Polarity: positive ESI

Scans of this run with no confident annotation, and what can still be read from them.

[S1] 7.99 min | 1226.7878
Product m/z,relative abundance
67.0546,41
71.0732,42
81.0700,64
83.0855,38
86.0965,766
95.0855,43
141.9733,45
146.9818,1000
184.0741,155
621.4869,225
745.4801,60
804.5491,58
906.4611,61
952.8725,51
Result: Fragments with one fitting formula: 86.0965 C5H12N+, 81.0700 C6H9+. Formula: undetermined. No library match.

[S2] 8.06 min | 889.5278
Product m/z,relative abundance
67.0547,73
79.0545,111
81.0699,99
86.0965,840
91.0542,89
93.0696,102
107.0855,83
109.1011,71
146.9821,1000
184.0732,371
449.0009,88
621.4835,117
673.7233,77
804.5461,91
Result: Fragments with one fitting formula: 109.1011 C8H13+, 107.0855 C8H11+, 93.0696 C7H9+, 91.0542 C7H7+, 86.0965 C5H12N+, 81.0699 C6H9+, 79.0545 C6H7+, 67.0547 C5H7+. Formula: undetermined. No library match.

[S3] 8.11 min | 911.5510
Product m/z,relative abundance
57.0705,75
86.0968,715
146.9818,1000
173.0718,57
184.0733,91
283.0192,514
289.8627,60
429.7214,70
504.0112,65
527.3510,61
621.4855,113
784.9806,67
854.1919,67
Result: Fragments with one fitting formula: 86.0968 C5H12N+, 57.0705 C4H9+. Formula: undetermined. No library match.

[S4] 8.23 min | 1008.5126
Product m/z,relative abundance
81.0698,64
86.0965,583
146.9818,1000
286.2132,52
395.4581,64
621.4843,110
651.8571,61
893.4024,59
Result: Fragments with one fitting formula: 86.0965 C5H12N+, 81.0698 C6H9+. Commonly read as 86.0965 (leucine or isoleucine immonium), though other structures fit. Formula: undetermined. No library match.

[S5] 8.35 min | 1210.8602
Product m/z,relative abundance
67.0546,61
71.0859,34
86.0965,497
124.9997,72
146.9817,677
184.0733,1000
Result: Fragments with one fitting formula: 86.0965 C5H12N+, 67.0546 C5H7+. Formula: undetermined. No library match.

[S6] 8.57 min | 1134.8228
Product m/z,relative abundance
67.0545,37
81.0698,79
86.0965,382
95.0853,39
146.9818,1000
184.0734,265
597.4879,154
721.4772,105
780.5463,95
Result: Fragments with one fitting formula: 86.0965 C5H12N+, 81.0698 C6H9+. Formula: undetermined. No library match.

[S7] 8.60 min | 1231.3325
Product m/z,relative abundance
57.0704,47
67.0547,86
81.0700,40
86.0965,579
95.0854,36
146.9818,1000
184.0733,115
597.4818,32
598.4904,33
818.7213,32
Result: Fragments with one fitting formula: 86.0965 C5H12N+, 67.0547 C5H7+. Formula: undetermined. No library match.

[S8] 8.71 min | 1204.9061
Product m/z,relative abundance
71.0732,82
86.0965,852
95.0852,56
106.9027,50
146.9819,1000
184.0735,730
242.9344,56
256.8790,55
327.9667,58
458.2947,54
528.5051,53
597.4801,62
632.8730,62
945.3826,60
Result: Fragments with one fitting formula: 95.0852 C7H11+, 86.0965 C5H12N+. Formula: undetermined. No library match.

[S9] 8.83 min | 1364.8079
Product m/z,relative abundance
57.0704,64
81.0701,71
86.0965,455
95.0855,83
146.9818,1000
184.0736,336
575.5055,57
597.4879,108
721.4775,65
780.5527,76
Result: Fragments with one fitting formula: 95.0855 C7H11+, 86.0965 C5H12N+, 81.0701 C6H9+, 57.0704 C4H9+. Formula: undetermined. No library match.

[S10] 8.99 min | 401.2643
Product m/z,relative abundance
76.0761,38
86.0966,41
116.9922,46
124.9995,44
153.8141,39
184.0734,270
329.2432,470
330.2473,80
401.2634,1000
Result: Fragments with one fitting formula: 86.0966 C5H12N+, 76.0761 C3H10NO+. Formula: undetermined. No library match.

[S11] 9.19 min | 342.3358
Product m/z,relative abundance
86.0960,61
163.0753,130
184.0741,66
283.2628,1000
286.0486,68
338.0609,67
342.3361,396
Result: Tentatively hexadecanoylcholine, CCCCCCCCCCCCCCCC(=O)OCC[N+](C)(C)C or a related isomer (C21H44NO2, [M]+). Confidence 0.63.
Ranked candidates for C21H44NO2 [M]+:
  hexadecanoylcholine, CCCCCCCCCCCCCCCC(=O)OCC[N+](C)(C)C 63%
  not listed 37%
Annotated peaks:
  342.3361 = C21H44NO2+ precursor
  283.2628 = C18H35O2+ (C3H9N lost)
  86.0960 = C5H12N+
